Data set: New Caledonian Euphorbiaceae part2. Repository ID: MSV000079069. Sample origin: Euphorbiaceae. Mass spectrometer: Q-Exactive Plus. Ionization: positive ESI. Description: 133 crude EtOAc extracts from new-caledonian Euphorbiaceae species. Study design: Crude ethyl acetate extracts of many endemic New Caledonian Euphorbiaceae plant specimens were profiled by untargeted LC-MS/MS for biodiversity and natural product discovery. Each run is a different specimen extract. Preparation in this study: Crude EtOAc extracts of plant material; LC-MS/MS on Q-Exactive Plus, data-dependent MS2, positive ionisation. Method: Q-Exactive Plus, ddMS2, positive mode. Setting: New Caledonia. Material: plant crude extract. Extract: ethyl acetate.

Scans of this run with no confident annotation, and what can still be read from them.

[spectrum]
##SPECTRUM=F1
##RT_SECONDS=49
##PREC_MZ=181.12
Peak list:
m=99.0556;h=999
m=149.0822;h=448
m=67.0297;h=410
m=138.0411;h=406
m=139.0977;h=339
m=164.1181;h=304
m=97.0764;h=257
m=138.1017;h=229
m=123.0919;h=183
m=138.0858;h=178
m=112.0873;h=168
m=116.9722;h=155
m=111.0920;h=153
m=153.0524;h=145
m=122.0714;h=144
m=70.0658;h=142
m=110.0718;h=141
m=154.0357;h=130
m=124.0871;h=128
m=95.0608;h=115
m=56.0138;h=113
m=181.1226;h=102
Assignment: Low-mass fragments fit 164.1181 C9H14N3+, 149.0822 C7H9N4+, 139.0977 C6H11N4+, 124.0871 C6H10N3+, 123.0919 C7H11N2+, 122.0714 C6H8N3+, 112.0873 C5H10N3+, 111.0920 C6H11N2+, 110.0718 C5H8N3+. Formula: undetermined. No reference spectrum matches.

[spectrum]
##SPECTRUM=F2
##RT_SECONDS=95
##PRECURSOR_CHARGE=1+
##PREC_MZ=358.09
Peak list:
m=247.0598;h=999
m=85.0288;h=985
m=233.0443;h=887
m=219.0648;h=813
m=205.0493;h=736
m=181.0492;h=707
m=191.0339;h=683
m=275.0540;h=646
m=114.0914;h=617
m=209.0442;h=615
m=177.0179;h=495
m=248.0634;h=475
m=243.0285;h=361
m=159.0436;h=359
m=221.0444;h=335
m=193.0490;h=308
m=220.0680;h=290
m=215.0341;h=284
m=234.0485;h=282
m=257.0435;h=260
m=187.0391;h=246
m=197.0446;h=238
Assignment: Low-mass fragments fit 114.0914 C6H12NO+, 85.0288 C4H5O2+. Formula: undetermined. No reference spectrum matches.

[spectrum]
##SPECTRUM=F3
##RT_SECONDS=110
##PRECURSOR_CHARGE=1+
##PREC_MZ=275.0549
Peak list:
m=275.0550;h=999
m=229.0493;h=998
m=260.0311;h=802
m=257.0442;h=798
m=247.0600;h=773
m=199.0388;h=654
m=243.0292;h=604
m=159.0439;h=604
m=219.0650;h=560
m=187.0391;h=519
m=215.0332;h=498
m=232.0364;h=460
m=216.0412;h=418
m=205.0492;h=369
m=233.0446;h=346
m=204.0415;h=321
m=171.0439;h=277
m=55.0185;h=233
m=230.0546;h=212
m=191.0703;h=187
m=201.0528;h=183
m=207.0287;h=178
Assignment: Formula: undetermined. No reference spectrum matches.

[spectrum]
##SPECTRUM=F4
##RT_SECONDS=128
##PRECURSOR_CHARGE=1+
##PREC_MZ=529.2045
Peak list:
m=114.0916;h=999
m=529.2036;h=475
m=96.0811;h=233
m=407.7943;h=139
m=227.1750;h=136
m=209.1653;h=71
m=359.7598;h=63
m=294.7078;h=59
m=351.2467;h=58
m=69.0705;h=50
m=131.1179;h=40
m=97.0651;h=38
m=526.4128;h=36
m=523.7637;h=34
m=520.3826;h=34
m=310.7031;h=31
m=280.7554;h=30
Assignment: Low-mass fragments fit 114.0916 C6H12NO+, 96.0811 C6H10N+. Formula: undetermined. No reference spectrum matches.

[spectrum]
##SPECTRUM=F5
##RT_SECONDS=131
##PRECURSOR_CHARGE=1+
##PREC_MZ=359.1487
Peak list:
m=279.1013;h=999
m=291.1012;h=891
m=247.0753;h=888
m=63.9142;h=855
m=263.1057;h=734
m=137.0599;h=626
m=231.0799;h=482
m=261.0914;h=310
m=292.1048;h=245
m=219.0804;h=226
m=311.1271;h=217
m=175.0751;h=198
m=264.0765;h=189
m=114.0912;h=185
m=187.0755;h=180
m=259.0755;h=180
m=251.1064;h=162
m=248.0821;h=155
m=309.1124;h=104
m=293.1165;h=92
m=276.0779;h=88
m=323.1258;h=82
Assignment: Low-mass fragments fit 137.0599 C8H9O2+, 114.0912 C6H12NO+. Formula: undetermined. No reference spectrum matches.

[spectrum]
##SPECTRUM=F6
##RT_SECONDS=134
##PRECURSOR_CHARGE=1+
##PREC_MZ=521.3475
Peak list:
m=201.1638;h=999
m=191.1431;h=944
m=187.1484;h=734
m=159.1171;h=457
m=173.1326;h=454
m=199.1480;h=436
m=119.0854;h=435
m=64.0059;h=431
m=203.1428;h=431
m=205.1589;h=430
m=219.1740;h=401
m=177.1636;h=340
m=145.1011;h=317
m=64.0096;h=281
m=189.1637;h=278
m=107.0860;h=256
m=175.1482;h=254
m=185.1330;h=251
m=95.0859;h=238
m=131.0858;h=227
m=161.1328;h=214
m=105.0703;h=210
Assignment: Low-mass fragments fit 173.1326 C13H17+, 161.1328 C12H17+, 159.1171 C12H15+, 145.1011 C11H13+, 131.0858 C10H11+, 119.0854 C9H11+, 107.0860 C8H11+, 105.0703 C8H9+, 95.0859 C7H11+. Formula: undetermined. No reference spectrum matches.

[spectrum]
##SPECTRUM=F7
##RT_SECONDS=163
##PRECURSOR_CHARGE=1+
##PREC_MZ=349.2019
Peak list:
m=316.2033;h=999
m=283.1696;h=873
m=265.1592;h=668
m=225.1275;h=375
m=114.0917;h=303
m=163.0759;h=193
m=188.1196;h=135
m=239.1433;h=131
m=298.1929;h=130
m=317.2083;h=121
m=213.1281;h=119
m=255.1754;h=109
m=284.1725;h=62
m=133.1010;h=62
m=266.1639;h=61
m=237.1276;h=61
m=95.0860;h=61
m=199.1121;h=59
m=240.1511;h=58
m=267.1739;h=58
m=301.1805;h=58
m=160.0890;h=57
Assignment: Low-mass fragments fit 133.1010 C10H13+, 114.0917 C6H12NO+, 95.0860 C7H11+. Formula: undetermined. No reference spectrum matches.

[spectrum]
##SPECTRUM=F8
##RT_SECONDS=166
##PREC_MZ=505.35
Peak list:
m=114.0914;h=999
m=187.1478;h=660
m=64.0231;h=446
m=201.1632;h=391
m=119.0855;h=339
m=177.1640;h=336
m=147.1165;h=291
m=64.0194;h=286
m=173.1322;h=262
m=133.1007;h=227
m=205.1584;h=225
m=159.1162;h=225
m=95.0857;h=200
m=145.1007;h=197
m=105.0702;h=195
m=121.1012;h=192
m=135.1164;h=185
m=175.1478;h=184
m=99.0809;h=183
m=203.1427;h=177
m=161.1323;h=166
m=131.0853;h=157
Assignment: Low-mass fragments fit 173.1322 C13H17+, 161.1323 C12H17+, 131.0853 C10H11+, 119.0855 C9H11+, 114.0914 C6H12NO+, 105.0702 C8H9+, 99.0809 C6H11O+, 95.0857 C7H11+. Formula: undetermined. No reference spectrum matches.

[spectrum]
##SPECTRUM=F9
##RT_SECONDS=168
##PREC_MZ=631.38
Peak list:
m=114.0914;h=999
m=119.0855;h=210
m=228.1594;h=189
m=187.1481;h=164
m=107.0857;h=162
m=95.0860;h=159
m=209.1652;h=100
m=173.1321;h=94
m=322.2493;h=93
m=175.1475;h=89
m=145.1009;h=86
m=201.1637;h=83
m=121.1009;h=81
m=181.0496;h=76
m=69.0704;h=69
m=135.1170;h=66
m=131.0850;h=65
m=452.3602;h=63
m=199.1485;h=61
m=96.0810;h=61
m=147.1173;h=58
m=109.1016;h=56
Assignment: Low-mass fragments fit 147.1173 C11H15+, 135.1170 C10H15+, 119.0855 C9H11+, 114.0914 C6H12NO+, 109.1016 C8H13+, 107.0857 C8H11+, 96.0810 C6H10N+, 95.0860 C7H11+, 69.0704 C5H9+. Formula: undetermined. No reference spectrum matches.

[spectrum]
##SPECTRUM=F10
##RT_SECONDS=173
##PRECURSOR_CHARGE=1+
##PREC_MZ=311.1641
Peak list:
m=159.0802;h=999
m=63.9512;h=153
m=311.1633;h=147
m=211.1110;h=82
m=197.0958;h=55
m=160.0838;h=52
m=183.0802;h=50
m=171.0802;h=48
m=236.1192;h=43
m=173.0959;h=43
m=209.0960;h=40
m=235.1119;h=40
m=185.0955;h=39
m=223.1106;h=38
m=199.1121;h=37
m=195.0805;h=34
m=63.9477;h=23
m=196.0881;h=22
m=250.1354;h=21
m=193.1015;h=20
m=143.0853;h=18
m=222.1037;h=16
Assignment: Low-mass fragments fit 159.0802 C11H11O+. Formula: undetermined. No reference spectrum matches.

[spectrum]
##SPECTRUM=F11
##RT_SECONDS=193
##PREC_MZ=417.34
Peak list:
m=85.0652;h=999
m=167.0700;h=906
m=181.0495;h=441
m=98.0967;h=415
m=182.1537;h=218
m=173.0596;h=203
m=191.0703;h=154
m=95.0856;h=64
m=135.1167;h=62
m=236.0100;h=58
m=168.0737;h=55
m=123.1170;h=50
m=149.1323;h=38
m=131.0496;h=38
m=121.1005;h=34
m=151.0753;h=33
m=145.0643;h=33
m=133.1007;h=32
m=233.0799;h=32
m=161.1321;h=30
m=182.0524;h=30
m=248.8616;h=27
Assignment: Low-mass fragments fit 135.1167 C10H15+, 98.0967 C6H12N+, 95.0856 C7H11+, 85.0652 C5H9O+. Formula: undetermined. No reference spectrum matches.

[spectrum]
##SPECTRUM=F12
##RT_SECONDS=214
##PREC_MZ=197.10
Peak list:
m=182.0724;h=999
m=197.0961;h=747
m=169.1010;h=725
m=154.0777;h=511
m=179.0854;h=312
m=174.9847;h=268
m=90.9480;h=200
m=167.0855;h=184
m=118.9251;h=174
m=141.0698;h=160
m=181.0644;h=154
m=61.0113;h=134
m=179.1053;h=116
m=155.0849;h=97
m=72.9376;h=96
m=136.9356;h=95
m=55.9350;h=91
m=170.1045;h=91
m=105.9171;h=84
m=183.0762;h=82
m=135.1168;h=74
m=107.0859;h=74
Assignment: Low-mass fragments fit 135.1168 C10H15+, 107.0859 C8H11+. Formula: undetermined. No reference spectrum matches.

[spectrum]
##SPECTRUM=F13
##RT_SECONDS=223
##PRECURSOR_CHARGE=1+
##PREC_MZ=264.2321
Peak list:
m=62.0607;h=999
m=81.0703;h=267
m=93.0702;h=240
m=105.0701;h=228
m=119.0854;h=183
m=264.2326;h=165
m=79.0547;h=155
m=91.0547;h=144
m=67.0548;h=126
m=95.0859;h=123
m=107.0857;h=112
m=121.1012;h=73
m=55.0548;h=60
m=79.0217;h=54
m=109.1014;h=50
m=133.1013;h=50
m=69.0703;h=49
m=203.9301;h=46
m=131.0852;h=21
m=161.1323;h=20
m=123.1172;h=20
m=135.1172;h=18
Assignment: Low-mass fragments fit 119.0854 C9H11+, 109.1014 C8H13+, 107.0857 C8H11+, 105.0701 C8H9+, 95.0859 C7H11+, 93.0702 C7H9+, 91.0547 C7H7+, 81.0703 C6H9+, 79.0547 C6H7+, 67.0548 C5H7+, 55.0548 C4H7+. Formula: undetermined. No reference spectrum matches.

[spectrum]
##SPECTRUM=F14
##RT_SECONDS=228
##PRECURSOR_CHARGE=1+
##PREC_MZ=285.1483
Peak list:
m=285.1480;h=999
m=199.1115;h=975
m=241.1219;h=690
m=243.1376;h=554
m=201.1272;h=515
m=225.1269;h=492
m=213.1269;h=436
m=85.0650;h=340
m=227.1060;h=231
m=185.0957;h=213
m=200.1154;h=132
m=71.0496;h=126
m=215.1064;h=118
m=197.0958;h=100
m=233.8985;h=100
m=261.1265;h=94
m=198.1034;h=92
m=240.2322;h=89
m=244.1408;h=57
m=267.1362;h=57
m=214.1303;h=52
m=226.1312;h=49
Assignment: Low-mass fragments fit 85.0650 C5H9O+, 71.0496 C4H7O+. Formula: undetermined. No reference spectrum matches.

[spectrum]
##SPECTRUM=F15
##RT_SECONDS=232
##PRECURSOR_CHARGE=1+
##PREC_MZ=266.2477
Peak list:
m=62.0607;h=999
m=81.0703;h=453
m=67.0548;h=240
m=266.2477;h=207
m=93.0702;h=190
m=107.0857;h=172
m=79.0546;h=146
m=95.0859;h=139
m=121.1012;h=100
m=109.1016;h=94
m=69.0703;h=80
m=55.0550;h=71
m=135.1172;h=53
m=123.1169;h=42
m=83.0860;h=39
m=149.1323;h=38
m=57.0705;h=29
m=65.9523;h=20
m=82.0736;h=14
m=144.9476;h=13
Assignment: Low-mass fragments fit 135.1172 C10H15+, 109.1016 C8H13+, 107.0857 C8H11+, 95.0859 C7H11+, 93.0702 C7H9+, 81.0703 C6H9+, 79.0546 C6H7+, 69.0703 C5H9+, 67.0548 C5H7+. Formula: undetermined. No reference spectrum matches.

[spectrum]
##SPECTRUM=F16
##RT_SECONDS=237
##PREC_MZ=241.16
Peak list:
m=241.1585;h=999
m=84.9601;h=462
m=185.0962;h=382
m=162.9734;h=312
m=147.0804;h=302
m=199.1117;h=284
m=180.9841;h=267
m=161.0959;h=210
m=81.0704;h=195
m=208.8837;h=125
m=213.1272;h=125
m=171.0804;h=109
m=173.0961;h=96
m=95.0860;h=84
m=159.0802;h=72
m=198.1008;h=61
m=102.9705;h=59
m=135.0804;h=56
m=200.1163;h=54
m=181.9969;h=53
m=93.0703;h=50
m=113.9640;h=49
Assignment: Low-mass fragments fit 161.0959 C11H13O+, 159.0802 C11H11O+, 135.0804 C9H11O+, 95.0860 C7H11+, 93.0703 C7H9+, 81.0704 C6H9+. Formula: undetermined. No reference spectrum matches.

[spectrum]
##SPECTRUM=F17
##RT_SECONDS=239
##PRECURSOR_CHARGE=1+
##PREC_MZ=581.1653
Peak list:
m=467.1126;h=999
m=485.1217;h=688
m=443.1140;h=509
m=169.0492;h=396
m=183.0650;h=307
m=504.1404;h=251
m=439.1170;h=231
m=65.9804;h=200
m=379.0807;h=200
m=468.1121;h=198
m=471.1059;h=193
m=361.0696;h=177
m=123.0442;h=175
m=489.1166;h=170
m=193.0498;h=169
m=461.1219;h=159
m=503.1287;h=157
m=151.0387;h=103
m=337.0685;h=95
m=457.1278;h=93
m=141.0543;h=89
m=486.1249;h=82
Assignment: Low-mass fragments fit 151.0387 C8H7O3+, 123.0442 C7H7O2+. Formula: undetermined. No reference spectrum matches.

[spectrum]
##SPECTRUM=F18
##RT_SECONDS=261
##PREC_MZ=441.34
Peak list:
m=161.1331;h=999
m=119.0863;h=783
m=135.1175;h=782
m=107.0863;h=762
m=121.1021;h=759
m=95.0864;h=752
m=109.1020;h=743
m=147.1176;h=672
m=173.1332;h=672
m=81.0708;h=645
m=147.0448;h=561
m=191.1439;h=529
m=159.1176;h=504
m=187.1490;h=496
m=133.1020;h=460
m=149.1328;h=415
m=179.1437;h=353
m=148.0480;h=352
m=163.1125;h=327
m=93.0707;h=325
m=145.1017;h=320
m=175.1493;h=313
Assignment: Low-mass fragments fit 173.1332 C13H17+, 163.1125 C11H15O+, 161.1331 C12H17+, 159.1176 C12H15+, 149.1328 C11H17+, 145.1017 C11H13+, 135.1175 C10H15+. Formula: undetermined. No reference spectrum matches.

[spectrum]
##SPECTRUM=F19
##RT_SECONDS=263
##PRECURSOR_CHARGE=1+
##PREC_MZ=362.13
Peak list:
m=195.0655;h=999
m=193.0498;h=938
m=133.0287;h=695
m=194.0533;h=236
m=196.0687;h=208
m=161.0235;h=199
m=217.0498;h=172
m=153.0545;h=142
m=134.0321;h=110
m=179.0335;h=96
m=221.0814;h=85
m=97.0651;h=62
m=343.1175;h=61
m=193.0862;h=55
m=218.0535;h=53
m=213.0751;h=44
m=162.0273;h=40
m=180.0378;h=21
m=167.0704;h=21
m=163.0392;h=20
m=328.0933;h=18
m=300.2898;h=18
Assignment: Low-mass fragments fit 153.0545 C8H9O3+, 97.0651 C6H9O+. Formula: undetermined. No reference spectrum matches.

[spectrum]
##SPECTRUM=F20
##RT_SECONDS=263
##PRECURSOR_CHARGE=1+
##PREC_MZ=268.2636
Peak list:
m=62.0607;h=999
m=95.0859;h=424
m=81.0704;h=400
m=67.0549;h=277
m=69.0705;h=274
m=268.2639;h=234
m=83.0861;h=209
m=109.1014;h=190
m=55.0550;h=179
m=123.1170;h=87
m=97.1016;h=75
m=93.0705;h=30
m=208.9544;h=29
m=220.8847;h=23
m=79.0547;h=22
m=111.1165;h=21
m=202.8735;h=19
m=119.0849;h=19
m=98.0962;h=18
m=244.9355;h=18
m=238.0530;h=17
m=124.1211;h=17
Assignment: Low-mass fragments fit 123.1170 C9H15+, 109.1014 C8H13+, 97.1016 C7H13+, 95.0859 C7H11+, 83.0861 C6H11+, 81.0704 C6H9+, 69.0705 C5H9+. Formula: undetermined. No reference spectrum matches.

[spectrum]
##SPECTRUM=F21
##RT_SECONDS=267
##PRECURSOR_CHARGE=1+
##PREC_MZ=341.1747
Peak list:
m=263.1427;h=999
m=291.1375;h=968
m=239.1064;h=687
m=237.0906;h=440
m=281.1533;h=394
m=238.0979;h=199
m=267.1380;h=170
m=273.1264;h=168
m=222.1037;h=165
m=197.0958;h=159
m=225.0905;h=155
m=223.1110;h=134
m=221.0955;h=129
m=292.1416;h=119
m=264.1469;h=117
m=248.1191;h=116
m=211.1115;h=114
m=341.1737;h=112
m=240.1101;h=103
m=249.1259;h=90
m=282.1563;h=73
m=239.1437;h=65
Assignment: Formula: undetermined. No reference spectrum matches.

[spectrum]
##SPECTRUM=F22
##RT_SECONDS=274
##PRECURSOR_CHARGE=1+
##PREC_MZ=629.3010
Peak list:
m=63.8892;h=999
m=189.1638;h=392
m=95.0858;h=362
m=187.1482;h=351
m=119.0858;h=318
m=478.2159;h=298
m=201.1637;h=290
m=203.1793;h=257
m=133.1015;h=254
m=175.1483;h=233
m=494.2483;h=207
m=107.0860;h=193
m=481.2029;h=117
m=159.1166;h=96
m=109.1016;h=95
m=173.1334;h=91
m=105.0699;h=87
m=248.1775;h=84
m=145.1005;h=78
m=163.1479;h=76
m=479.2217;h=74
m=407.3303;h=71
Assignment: Low-mass fragments fit 163.1479 C12H19+, 159.1166 C12H15+, 133.1015 C10H13+, 119.0858 C9H11+, 109.1016 C8H13+, 107.0860 C8H11+, 105.0699 C8H9+, 95.0858 C7H11+. Formula: undetermined. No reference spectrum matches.
